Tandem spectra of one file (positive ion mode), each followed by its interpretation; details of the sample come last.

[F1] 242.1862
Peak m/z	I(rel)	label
84.0439	35	C4H6NO+ (C8H18N2O lost)
84.0804	65	C5H10N+ (C7H14N2O2 lost)
85.0394	31	C3H5N2O+ (C9H19NO lost)
86.0960	50	C5H12N+ (C7H12N2O2 lost)
110.0599	52	C6H8NO+ (C6H16N2O lost)
110.0712	100	C5H8N3+ (C7H16O2 lost)
141.1030	56	C7H13N2O+ (C5H11NO lost)
156.0768	81	C6H10N3O2+ (C6H14 lost)
197.1636	38
225.1599	98	C12H21N2O2+ (NH3 lost)
Call: [M+H]+ of C12H23N3O2; a weak lead is 3-(4-aminobutyl)-6-(2-methylpropyl)piperazine-2,5-dione, CC(C)CC1NC(=O)C(CCCCN)NC1=O or something close to it. Eluted at 5.6 min.
Ranked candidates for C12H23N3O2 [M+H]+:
  0.33 3-(4-aminobutyl)-6-(2-methylpropyl)piperazine-2,5-dione, CC(C)CC1NC(=O)C(CCCCN)NC1=O
  0.03 3-(4-aminobutyl)-6-[(2S)-butan-2-yl]piperazine-2,5-dione, CCC(C)C1NC(=O)C(CCCCN)NC1=O (in silico)
  0.64 none of these

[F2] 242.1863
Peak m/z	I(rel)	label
56.0488	28	C3H6N+ (C9H18N2O2 lost)
84.0804	61	C5H10N+ (C7H14N2O2 lost)
85.0399	31	C3H5N2O+ (C9H19NO lost)
86.0962	56	C5H12N+ (C7H12N2O2 lost)
110.0602	30	C6H8NO+ (C6H16N2O lost)
110.0719	62	C5H8N3+ (C7H16O2 lost)
141.1023	70	C7H13N2O+ (C5H11NO lost)
156.0771	42	C6H10N3O2+ (C6H14 lost)
197.1646	33	C11H21N2O+ (CH3NO lost)
225.1597	100	C12H21N2O2+ (NH3 lost)
Call: [M+H]+ of C12H23N3O2; a weak lead is 3-(4-aminobutyl)-6-(2-methylpropyl)piperazine-2,5-dione, CC(C)CC1NC(=O)C(CCCCN)NC1=O or something close to it. Eluted at 5.7 min.
Ranked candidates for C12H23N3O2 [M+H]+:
  0.33 3-(4-aminobutyl)-6-(2-methylpropyl)piperazine-2,5-dione, CC(C)CC1NC(=O)C(CCCCN)NC1=O
  0.03 3-(4-aminobutyl)-6-[(2S)-butan-2-yl]piperazine-2,5-dione, CCC(C)C1NC(=O)C(CCCCN)NC1=O (in silico)
  0.64 none of these

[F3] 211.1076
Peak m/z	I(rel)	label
55.0543	22	C4H7+ (C6H8N2O3 lost)
70.0305	18
70.0649	33	C4H8N+ (C6H7NO3 lost)
85.0401	44	C3H5N2O+ (C7H10O2 lost)
86.0951	22
96.0818	18	C6H10N+ (C4H5NO3 lost)
113.0356	27
113.1075	100	C6H13N2+ (C4H2O3 lost)
133.0846	22
141.1014	87	C7H13N2O+ (C3H2O2 lost)
Call: Ion formula probably C10H15N2O3+. Eluted at 5.6 min.

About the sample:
Species: Pseudomonas aeruginosa
Instrument: timsTOF Pro
Strain: isolate ESP083
Medium: LB medium
Time: grown to OD600 about 2
Material: bacterial cell pellet
Method: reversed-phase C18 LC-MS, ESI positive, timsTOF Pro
Extract: methanol
Title: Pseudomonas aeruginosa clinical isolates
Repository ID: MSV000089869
